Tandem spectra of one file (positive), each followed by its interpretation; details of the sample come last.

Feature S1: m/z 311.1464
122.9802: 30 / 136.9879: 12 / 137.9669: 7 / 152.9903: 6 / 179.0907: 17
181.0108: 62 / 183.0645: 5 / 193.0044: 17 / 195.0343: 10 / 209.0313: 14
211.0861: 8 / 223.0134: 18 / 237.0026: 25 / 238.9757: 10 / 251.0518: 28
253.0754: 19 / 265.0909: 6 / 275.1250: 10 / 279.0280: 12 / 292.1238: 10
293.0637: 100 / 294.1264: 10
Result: Tentative composition C14H24NaO6+. A better scan would help confirm this. Some main peaks are unassigned, so the spectrum may be mixed. RT = 166 s

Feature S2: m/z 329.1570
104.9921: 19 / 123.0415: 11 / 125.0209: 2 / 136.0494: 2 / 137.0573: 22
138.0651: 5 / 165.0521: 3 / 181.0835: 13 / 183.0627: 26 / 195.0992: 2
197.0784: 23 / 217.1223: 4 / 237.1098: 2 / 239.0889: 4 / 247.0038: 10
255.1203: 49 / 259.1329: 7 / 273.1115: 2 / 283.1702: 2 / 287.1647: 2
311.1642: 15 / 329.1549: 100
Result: Tentative composition C14H26NaO7+. This ion alone may not settle the call. (p = 0.67). RT = 167 s.
Fragment ions: 123.0415 C5H8NaO2+ | 125.0209 C4H6NaO3+ | 137.0573 C6H10NaO2+ | 165.0521 C7H10NaO3+ | 181.0835 C8H14NaO3+ | 183.0627 C7H12NaO4+ | 195.0992 C9H16NaO3+ | 197.0784 C8H14NaO4+ | 237.1098 C11H18NaO4+ (C3H8O3 lost) | 239.0889 C10H16NaO5+ (C4H10O2 lost) | 255.1203 C11H20NaO5+ (C3H6O2 lost) | 329.1549 precursor

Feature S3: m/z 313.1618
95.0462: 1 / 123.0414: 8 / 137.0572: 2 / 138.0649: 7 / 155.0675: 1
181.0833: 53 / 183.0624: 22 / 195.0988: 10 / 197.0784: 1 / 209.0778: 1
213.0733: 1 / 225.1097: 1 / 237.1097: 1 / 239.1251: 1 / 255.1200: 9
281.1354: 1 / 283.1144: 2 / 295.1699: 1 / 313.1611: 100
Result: C14H26NaO6+; most likely C14H26O6 as [M+Na]+. No structure assigned. (p = 0.88). RT = 168 s.
Fragment ions: 123.0414 C5H8NaO2+ | 137.0572 C6H10NaO2+ | 181.0833 C8H14NaO3+ | 183.0624 C7H12NaO4+ | 195.0988 C9H16NaO3+ | 255.1200 C11H20NaO5+ (C3H6O lost) | 313.1611 precursor

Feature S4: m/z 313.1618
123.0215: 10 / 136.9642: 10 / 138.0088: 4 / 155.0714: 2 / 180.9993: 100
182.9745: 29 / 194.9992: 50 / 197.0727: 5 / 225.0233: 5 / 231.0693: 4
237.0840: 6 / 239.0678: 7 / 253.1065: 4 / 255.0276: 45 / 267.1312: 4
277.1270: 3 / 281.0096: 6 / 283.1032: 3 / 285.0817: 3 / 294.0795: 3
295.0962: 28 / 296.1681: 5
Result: Tentative composition C14H26NaO6+. A better scan would help confirm this. Some main peaks are unassigned, so the spectrum may be mixed. RT = 168 s

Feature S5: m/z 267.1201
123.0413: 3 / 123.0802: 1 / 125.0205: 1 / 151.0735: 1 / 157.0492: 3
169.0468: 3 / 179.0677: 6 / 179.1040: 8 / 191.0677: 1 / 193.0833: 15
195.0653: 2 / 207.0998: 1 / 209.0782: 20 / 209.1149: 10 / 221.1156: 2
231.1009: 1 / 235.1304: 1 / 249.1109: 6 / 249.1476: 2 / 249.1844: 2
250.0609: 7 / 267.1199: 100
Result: Tentative composition C12H20NaO5+. (p = 0.72). RT = 168 s.
Fragment ions: 123.0413 C5H8NaO2+ | 157.0492 C7H9O4+ | 169.0468 C6H10NaO4+ (C6H10O lost) | 179.0677 C8H12NaO3+ (C4H8O2 lost) | 179.1040 C9H16NaO2+ (C3H4O3 lost) | 191.0677 C9H12NaO3+ (C3H8O2 lost) | 193.0833 C9H14NaO3+ (C3H6O2 lost) | 209.0782 C9H14NaO4+ (C3H6O lost) | 209.1149 C10H18NaO3+ (C2H2O2 lost) | 267.1199 precursor

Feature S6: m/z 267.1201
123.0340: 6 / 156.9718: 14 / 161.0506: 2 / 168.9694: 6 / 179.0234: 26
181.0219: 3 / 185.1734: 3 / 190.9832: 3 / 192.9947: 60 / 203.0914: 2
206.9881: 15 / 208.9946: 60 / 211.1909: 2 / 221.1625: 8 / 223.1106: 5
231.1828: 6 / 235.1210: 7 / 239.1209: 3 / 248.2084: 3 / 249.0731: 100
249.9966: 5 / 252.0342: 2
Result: Tentative composition C12H20NaO5+. A better scan would help confirm this. Some main peaks are unassigned, so the spectrum may be mixed. RT = 169 s

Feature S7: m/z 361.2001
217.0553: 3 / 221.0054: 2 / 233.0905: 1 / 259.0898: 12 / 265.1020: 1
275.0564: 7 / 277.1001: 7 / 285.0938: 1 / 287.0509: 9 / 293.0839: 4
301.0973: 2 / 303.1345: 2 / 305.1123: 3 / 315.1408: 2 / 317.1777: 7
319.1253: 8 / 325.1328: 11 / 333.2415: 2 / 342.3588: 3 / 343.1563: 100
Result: The ion is C21H29O5+. A better scan would help confirm this. Some main peaks are unassigned, so the spectrum may be mixed. RT = 174 s

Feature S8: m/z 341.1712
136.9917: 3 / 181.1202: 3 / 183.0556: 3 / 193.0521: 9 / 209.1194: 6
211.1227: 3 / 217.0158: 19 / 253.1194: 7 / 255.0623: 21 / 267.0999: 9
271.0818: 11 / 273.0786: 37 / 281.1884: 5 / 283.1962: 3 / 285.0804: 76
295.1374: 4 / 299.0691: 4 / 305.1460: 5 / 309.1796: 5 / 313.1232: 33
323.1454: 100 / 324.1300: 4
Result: The ion is C19H26NaO4+. This ion alone may not settle the call. Some main peaks are unassigned, so the spectrum may be mixed. RT = 175 s

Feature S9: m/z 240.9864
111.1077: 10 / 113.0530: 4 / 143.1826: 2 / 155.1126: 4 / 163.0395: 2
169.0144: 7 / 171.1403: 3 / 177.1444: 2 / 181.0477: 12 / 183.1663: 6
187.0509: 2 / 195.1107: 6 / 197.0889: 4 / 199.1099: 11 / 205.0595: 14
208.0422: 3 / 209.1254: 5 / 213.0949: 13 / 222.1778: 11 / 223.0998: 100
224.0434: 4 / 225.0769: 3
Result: Reads as inorganic or metal-containing ion. A better scan would help confirm this. (p = 0.78). RT = 183 s

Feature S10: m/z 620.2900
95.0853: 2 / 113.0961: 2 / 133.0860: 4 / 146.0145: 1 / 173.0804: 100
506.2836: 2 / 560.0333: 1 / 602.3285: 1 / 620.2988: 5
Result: Tentative composition C28H46NO14+. A better scan would help confirm this. (p = 0.69). RT = 185 s.
Fragment ions: 173.0804 C8H13O4+

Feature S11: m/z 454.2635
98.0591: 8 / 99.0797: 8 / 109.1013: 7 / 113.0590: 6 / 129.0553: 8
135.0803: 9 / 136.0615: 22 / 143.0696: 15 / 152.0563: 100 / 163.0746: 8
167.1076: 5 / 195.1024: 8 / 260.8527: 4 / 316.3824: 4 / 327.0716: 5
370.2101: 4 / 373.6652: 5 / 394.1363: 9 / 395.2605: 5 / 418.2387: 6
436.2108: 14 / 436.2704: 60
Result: Fragments with one fitting formula: 135.0803 C9H11O+, 109.1013 C8H13+. No formula scored well. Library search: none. RT = 185 s

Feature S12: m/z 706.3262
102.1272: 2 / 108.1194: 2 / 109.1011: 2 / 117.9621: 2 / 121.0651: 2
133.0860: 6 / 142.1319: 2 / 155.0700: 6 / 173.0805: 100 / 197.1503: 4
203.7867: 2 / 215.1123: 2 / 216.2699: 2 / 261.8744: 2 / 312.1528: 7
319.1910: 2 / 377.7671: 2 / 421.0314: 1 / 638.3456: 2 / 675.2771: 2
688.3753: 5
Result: Fragments with one fitting formula: 155.0700 C8H11O3+, 133.0860 C6H13O3+. No formula scored well. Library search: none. RT = 187 s

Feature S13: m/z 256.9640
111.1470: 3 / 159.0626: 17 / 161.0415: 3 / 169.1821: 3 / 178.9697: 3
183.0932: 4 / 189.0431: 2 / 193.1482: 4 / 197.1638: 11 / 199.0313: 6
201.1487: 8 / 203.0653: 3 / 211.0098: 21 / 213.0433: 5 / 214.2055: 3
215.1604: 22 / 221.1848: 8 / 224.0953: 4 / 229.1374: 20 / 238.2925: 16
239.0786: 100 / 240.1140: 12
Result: Reads as inorganic or metal-containing ion. A better scan would help confirm this. (p = 0.78). RT = 187 s

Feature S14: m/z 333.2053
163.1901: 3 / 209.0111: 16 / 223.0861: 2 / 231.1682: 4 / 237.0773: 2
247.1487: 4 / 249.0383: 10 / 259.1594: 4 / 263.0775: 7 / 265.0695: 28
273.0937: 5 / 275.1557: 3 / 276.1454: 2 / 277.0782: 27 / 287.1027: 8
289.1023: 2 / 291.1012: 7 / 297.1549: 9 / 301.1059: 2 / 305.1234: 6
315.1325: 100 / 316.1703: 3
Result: The ion is C20H29O4+. A better scan would help confirm this. Some main peaks are unassigned, so the spectrum may be mixed. RT = 191 s

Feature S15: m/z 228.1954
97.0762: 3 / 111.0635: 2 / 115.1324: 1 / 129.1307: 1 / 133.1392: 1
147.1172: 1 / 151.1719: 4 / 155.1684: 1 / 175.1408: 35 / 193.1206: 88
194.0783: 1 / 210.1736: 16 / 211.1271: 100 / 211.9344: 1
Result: Tentative composition C13H26NO2+. A better scan would help confirm this. Some main peaks are unassigned, so the spectrum may be mixed. RT = 193 s

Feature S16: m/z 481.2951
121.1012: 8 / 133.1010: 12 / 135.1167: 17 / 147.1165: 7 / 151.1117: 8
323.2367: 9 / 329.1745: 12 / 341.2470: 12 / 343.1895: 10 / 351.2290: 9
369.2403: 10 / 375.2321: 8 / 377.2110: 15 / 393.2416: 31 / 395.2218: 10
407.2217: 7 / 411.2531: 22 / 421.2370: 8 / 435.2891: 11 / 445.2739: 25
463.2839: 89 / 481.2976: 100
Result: Precursor loses H2O to 463.2839, 2 H2O to 445.2739, CH2O2 to 435.2891. Ranked ion formulas (unconfirmed): C30H41O5+, score 0.89. Under C30H41O5+: assigned ions: 463.2839 C30H39O4+, 445.2739 C30H37O3+, 435.2891 C29H39O3+, 421.2370 C27H33O4+, 411.2531 C26H35O4+, 407.2217 C26H31O4+, 395.2218 C25H31O4+, 393.2416 C26H33O3+, 377.2110 C25H29O3+, 375.2321 C26H31O2+, 369.2403 C24H33O3+, 343.1895 C21H27O4+, 341.2470 C23H33O2+, 329.1745 C20H25O4+, 323.2367 C23H31O+, 151.1117 C10H15O+, 147.1165 C11H15+, 135.1167 C10H15+, 133.1010 C10H13+, 121.1012 C9H13+. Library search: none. RT = 193 s

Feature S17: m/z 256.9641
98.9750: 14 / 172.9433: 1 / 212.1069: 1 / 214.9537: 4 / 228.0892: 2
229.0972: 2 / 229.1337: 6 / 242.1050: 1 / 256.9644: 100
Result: Reads as inorganic or metal-containing ion. (p = 0.80). RT = 195 s

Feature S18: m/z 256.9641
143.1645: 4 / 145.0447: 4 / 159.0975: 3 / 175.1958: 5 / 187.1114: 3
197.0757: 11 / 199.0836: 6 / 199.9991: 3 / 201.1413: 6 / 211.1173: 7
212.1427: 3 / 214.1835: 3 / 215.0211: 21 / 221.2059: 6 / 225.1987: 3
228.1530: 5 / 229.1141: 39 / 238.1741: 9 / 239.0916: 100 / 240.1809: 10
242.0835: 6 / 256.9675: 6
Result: Reads as inorganic or metal-containing ion. A better scan would help confirm this. (p = 0.78). RT = 195 s

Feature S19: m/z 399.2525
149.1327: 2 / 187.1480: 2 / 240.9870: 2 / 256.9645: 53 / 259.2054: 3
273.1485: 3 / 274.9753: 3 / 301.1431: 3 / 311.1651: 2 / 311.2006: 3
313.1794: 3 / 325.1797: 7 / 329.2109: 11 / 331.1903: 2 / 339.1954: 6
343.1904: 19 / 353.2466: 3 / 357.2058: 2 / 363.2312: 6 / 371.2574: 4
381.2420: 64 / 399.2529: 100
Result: C25H35O4+; most likely C25H34O4 as [M+H]+. No structure assigned. (p = 0.75). RT = 197 s.
Fragment ions: 259.2054 C18H27O+ | 273.1485 C17H21O3+ | 301.1431 C18H21O4+ (C7H14 lost) | 311.2006 C21H27O2+ (C4H8O2 lost) | 313.1794 C20H25O3+ (C5H10O lost) | 325.1797 C21H25O3+ (C4H10O lost) | 329.2109 C21H29O3+ (C4H6O lost) | 339.1954 C22H27O3+ (C3H8O lost) | 343.1904 C21H27O4+ (C4H8 lost) | 353.2466 C24H33O2+ (CH2O2 lost) | 363.2312 C25H31O2+ (2 H2O lost) | 371.2574 C24H35O3+ (CO lost) | 381.2420 C25H33O3+ (H2O lost) | 399.2529 precursor
Structure candidates for C25H34O4 [M+H]+, most likely first: C=C(C)C1CC23C(=O)C(C(=O)C(C)C)=C(O)C(CC=C(C)C)(CC2C1(C)C)C3=O (0.14) | CC(C)=CCC1(CC=C(C)C)C(=O)C(C(=O)C(C)C)=C(O)C2=C1OC(C)(C)C=C2 (0.05) | other (0.81)

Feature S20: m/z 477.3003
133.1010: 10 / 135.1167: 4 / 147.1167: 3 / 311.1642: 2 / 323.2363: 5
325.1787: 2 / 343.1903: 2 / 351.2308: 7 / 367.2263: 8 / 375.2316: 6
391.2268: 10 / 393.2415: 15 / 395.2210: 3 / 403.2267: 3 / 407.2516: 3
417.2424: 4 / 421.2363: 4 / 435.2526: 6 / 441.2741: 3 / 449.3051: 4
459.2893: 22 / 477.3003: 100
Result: Tentative composition C31H41O4+. May be an in-source fragment. (p = 0.86). RT = 197 s.
Fragment ions: 133.1010 C10H13+ | 135.1167 C10H15+ | 147.1167 C11H15+ | 311.1642 C20H23O3+ | 323.2363 C23H31O+ | 325.1787 C21H25O3+ | 343.1903 C21H27O4+ | 351.2308 C24H31O2+ | 367.2263 C24H31O3+ | 375.2316 C26H31O2+ | 391.2268 C26H31O3+ (C5H10O lost) | 393.2415 C26H33O3+ (C5H8O lost) | 395.2210 C25H31O4+ (C6H10 lost) | 403.2267 C27H31O3+ (C4H10O lost) | 417.2424 C28H33O3+ (C3H8O lost) | 421.2363 C27H33O4+ (C4H8 lost) | 435.2526 C28H35O4+ (C3H6 lost) | 449.3051 C30H41O3+ (CO lost) | 459.2893 C31H39O3+ (H2O lost) | 477.3003 precursor

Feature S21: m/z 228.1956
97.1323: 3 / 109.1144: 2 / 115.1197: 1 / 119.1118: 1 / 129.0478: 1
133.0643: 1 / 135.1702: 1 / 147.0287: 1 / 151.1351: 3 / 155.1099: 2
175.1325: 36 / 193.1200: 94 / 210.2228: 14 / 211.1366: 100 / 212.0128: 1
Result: Tentative composition C13H26NO2+. Some main peaks are unassigned, so the spectrum may be mixed. RT = 203 s

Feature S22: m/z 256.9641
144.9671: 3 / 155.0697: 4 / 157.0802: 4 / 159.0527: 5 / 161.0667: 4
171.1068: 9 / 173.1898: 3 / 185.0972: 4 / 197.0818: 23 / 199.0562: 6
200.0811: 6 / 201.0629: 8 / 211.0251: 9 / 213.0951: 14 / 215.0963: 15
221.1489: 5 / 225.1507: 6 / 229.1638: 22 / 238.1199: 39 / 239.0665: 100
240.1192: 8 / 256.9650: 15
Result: Reads as inorganic or metal-containing ion. A better scan would help confirm this. (p = 0.78). RT = 205 s

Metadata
Source given for the study: soil microbial community
Instrument: LTQ Orbitrap Velos Pro
Study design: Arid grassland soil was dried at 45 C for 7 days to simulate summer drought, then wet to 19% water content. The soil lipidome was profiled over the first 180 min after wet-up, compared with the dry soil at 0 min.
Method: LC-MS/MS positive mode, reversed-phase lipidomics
Material: arid grassland soil
Treatment: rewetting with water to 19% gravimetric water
Time: 90 min after wet-up
Title: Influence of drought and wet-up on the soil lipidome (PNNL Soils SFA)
